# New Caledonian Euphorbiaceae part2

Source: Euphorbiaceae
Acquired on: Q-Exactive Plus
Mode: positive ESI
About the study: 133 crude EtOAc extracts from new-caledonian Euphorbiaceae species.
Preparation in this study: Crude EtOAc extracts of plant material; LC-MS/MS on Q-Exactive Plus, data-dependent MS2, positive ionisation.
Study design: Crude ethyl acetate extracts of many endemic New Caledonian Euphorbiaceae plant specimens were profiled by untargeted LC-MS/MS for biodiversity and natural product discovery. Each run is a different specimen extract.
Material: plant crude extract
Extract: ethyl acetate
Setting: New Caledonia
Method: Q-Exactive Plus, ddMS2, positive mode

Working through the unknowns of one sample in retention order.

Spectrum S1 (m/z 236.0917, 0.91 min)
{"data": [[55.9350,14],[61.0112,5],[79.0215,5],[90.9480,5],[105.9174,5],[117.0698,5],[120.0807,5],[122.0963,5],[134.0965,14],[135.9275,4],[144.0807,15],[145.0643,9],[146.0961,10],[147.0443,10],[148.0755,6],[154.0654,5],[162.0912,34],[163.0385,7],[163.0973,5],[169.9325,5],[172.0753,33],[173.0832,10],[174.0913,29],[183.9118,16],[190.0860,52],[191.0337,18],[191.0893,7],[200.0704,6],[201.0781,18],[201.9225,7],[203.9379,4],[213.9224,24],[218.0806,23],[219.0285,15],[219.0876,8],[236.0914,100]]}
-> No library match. No formula scored well. Low-mass fragments fit 162.0912 C10H12NO+, 148.0755 C9H10NO+, 146.0961 C10H12N+, 144.0807 C10H10N+, 134.0965 C9H12N+, 122.0963 C8H12N+, 120.0807 C8H10N+, 117.0698 C9H9+.

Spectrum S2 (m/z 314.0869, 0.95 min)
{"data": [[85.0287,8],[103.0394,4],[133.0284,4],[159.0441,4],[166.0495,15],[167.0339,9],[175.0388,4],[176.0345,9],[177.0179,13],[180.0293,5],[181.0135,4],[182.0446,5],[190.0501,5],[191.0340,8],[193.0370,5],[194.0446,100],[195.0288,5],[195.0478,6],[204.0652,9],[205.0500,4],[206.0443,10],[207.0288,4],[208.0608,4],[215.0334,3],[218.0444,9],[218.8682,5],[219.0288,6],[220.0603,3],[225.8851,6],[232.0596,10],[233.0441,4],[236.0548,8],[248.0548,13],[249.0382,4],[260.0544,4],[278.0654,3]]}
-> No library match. No formula scored well. Low-mass fragments fit 85.0287 C4H5O2+.

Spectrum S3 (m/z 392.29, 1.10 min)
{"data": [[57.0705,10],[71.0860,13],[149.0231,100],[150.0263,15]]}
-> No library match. No formula scored well. Low-mass fragments fit 149.0231 C8H5O3+, 71.0860 C5H11+, 57.0705 C4H9+. Possible markers: 149.0231 (phthalate).

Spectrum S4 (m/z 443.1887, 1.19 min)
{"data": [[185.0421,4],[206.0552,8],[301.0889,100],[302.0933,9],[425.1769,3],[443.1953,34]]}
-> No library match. No formula scored well.

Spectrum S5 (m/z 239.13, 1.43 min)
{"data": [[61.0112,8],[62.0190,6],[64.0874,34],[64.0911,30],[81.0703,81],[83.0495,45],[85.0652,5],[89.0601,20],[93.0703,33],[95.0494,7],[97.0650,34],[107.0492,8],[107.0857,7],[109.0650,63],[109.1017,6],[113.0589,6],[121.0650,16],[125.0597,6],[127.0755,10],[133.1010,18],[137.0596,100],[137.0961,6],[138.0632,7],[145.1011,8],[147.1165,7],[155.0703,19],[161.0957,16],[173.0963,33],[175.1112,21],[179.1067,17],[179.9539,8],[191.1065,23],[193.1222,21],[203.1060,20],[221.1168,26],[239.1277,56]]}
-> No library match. No formula scored well. Low-mass fragments fit 145.1011 C11H13+, 121.0650 C8H9O+, 109.1017 C8H13+, 107.0857 C8H11+, 95.0494 C6H7O+, 93.0703 C7H9+, 89.0601 C4H9O2+, 85.0652 C5H9O+, 83.0495 C5H7O+, 81.0703 C6H9+. Possible markers: 89.0601 (polyethylene glycol unit).

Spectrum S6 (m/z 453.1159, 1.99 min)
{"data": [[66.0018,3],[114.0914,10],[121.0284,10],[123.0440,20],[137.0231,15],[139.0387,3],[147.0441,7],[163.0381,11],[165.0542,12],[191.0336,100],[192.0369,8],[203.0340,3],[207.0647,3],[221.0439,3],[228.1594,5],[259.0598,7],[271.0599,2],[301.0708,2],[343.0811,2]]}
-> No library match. No formula scored well. Low-mass fragments fit 137.0231 C7H5O3+, 123.0440 C7H7O2+, 114.0914 C6H12NO+.

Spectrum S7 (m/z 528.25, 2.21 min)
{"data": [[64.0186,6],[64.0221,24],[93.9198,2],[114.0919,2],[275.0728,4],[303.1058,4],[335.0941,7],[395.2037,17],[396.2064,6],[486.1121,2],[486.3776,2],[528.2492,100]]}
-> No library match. No formula scored well. Low-mass fragments fit 114.0919 C6H12NO+, 64.0186 C4H2N+.

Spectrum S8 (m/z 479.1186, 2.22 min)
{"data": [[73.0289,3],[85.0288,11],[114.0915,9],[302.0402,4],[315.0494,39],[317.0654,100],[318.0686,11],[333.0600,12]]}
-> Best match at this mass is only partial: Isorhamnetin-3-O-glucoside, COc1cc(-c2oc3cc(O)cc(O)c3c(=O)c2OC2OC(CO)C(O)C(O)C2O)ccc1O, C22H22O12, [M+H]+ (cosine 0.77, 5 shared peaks). No formula scored well. Low-mass fragments fit 114.0915 C6H12NO+, 85.0288 C4H5O2+.

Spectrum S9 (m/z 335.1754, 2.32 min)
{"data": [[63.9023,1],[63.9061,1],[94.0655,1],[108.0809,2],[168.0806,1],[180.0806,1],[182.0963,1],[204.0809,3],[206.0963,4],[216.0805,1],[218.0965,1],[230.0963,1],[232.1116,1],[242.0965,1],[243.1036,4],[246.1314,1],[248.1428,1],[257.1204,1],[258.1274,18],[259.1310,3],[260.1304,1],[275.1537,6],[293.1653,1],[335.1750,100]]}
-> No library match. No formula scored well. Low-mass fragments fit 108.0809 C7H10N+.

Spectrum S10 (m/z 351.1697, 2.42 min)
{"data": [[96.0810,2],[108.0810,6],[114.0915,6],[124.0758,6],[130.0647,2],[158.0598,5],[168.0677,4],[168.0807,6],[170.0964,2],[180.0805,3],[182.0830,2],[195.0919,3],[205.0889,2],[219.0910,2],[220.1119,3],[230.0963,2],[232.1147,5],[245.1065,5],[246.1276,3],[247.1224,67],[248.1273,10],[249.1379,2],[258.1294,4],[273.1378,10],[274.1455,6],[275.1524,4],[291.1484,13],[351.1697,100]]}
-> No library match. No formula scored well. Low-mass fragments fit 158.0598 C10H8NO+, 124.0758 C7H10NO+, 114.0915 C6H12NO+, 108.0810 C7H10N+.

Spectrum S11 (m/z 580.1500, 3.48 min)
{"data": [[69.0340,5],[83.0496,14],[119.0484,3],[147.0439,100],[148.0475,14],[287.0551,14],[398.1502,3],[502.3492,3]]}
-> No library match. No formula scored well. Low-mass fragments fit 83.0496 C5H7O+.

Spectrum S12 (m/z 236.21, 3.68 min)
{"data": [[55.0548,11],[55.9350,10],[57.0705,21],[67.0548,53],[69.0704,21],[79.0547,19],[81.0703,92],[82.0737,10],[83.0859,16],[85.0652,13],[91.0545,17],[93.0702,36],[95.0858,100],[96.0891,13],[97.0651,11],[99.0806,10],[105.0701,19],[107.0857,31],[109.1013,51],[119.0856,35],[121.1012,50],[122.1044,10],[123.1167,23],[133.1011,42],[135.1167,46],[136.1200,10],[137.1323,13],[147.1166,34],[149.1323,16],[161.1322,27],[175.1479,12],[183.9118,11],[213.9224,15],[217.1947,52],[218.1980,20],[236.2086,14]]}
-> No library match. No formula scored well. Low-mass fragments fit 161.1322 C12H17+, 149.1323 C11H17+, 137.1323 C10H17+, 83.0859 C6H11+, 69.0704 C5H9+, 55.0548 C4H7+.

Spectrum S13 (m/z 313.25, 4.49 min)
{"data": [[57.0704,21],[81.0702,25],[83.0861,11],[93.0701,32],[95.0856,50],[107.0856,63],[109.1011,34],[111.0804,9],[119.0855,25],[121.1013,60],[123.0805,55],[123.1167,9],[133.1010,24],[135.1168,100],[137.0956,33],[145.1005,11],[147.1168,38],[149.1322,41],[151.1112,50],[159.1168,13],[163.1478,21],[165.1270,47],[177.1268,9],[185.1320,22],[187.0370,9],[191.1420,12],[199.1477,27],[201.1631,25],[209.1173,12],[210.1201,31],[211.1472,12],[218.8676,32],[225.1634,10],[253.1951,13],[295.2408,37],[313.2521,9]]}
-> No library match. No formula scored well. Low-mass fragments fit 149.1322 C11H17+, 123.1167 C9H15+, 123.0805 C8H11O+, 119.0855 C9H11+, 111.0804 C7H11O+, 109.1011 C8H13+, 107.0856 C8H11+, 95.0856 C7H11+, 93.0701 C7H9+, 83.0861 C6H11+, 81.0702 C6H9+, 57.0704 C4H9+.

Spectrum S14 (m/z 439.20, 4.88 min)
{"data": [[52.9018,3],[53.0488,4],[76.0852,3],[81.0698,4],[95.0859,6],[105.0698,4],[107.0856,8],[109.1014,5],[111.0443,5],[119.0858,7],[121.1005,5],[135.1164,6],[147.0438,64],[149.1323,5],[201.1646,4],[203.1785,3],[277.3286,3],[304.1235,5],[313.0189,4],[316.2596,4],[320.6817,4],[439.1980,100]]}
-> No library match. No formula scored well. Low-mass fragments fit 149.1323 C11H17+, 119.0858 C9H11+, 111.0443 C6H7O2+, 109.1014 C8H13+, 107.0856 C8H11+, 105.0698 C8H9+, 95.0859 C7H11+, 81.0698 C6H9+.

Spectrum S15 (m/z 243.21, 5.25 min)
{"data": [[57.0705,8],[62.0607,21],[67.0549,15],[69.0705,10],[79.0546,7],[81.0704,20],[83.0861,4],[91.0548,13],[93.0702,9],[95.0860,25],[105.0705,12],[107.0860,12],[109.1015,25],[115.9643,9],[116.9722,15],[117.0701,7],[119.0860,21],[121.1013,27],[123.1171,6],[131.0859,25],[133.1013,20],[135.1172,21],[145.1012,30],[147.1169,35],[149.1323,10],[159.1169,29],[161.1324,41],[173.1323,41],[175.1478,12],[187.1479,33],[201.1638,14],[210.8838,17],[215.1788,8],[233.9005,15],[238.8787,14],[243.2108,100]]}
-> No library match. No formula scored well. Low-mass fragments fit 173.1323 C13H17+, 161.1324 C12H17+, 159.1169 C12H15+, 149.1323 C11H17+, 145.1012 C11H13+, 131.0859 C10H11+, 123.1171 C9H15+, 119.0860 C9H11+, 117.0701 C9H9+, 109.1015 C8H13+, 107.0860 C8H11+, 105.0705 C8H9+, 95.0860 C7H11+, 93.0702 C7H9+, 91.0548 C7H7+, 83.0861 C6H11+, 81.0704 C6H9+, 79.0546 C6H7+, 69.0705 C5H9+, 67.0549 C5H7+, 57.0705 C4H9+. Possible markers: 91.0548 (benzyl or tropylium).

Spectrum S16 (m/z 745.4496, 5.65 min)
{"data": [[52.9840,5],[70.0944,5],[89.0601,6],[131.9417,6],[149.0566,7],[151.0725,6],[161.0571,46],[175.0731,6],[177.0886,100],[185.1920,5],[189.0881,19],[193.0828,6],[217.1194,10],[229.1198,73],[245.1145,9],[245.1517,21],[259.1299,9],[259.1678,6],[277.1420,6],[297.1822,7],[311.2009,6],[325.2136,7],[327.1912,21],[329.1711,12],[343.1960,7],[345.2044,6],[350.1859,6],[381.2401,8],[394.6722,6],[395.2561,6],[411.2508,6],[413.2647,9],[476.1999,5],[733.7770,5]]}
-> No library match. No formula scored well. Low-mass fragments fit 89.0601 C4H9O2+.
